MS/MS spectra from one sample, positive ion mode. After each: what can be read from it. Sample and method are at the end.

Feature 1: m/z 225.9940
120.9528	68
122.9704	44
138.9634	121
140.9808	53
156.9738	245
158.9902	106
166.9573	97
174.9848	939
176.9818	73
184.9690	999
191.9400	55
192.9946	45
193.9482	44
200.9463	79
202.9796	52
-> Likely inorganic or metal-containing ion. tR 273 s.

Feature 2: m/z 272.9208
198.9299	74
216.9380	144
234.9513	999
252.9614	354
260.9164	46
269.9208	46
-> Likely inorganic or metal-containing ion. tR 140 s.

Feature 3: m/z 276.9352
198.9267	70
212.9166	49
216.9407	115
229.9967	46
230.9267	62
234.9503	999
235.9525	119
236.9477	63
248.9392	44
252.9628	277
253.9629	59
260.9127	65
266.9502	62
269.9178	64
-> Likely inorganic or metal-containing ion. tR 362 s.

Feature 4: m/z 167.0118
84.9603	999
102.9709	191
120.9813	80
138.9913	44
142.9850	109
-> Likely inorganic or metal-containing ion. tR 280 s.

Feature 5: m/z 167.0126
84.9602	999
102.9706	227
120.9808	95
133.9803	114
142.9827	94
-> Likely inorganic or metal-containing ion. tR 414 s.

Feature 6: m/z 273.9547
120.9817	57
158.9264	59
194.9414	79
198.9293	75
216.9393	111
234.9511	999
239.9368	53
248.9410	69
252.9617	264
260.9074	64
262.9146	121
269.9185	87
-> Likely inorganic or metal-containing ion. tR 359 s.

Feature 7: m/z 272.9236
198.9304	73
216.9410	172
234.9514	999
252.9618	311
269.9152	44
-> Likely inorganic or metal-containing ion. tR 183 s.

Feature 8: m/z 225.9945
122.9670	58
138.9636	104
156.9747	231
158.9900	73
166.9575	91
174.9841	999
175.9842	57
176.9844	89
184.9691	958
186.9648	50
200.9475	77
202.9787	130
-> Likely inorganic or metal-containing ion. tR 243 s.

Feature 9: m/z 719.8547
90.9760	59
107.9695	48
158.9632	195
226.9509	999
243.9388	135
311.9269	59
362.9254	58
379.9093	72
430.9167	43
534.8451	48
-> Reads as salt cluster ion (C10H13NO18Na9K2+). tR 691 s.

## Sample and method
Organism: Mus musculus
Instrument: impact
Preparation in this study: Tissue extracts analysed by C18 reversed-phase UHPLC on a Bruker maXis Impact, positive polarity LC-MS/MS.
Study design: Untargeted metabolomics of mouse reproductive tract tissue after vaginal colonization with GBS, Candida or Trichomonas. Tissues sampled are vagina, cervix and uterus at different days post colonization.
Material: cervix
Method: C18 RP-UHPLC positive maXis Impact
Tags: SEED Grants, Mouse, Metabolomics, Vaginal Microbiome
